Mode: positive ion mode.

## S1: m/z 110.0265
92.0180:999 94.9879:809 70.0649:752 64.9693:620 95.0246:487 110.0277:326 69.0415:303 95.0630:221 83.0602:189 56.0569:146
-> Ion formula C2H8NO2S+; adduct and structure open. Much of the strong signal is not assigned to this ion. Eluted at 79 s.

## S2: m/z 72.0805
55.0539:999[C4H7+] 72.0808:378[precursor] 57.0569:306 56.0572:39
-> Best ion formula, uncertain: C4H10N+. Possibly formed in the source. Eluted at 96 s.

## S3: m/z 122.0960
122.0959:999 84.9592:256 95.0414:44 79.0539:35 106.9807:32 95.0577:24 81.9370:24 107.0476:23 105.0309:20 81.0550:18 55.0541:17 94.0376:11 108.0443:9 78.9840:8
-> Best ion formula, uncertain: C8H12N+. Eluted at 42 s.

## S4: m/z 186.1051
127.0320:999[C5H7N2S+] 186.1047:598[precursor] 60.0800:388[C3H10N+] 113.0011:257 127.0844:220 98.0613:150 129.0276:144 70.0676:137 109.0261:130 81.0327:94 86.0610:86 128.0699:85 92.0463:83 128.0381:78 79.0556:76 110.9716:73 60.0442:69 58.0627:69 86.0938:64 57.0369:58 170.0786:58 61.0516:55
-> Best ion formula, uncertain: C8H16N3S+. Possibly formed in the source. Eluted at 87 s.

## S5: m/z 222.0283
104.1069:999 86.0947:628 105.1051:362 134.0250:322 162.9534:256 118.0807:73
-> Ion formula C5H14KNO4P+; adduct and structure open. This scan alone may not settle the call. Eluted at 76 s.

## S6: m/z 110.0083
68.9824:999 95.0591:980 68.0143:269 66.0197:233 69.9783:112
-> Likely inorganic or metal-containing ion. This scan alone may not settle the call. Eluted at 64 s.

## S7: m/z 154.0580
110.0719:999 83.0098:456[C2H4NaO2+] 70.0625:419 95.0603:416 136.0488:408[C4H7N3NaO+] 55.0185:379[C3H3O+] 89.0471:359 111.0546:337 73.0280:322[C3H5O2+] 58.0662:233[C3H8N+] 81.0328:212 126.1110:211 57.0345:164[C3H5O+] 97.0259:162[C3H6NaO2+] 138.0226:127 111.0693:99 137.0484:95 56.0492:88[C3H6N+] 114.0413:75 110.9850:60 116.9745:48 98.9850:46
-> Best ion formula, uncertain: C4H9N3NaO2+. This ion alone may not settle the call. Eluted at 82 s.

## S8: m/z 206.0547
146.9807:999[C2H5NaO4P+] 86.0966:544[C5H12N+] 74.0562:299 87.1031:119 84.0799:82[C5H10N+]
-> Likely Phosphocholine, C[N+](C)(C)CCOP(=O)([O-])O (C5H14NO4P, [M+Na]+). This scan alone may not settle the call. Eluted at 76 s.
Chance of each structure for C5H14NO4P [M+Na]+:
- 82% Phosphocholine, C[N+](C)(C)CCOP(=O)([O-])O
- 18% none of these

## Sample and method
Organism listed for the study: Homo sapiens
MS platform: 6545 Q-TOF LC/MS
Data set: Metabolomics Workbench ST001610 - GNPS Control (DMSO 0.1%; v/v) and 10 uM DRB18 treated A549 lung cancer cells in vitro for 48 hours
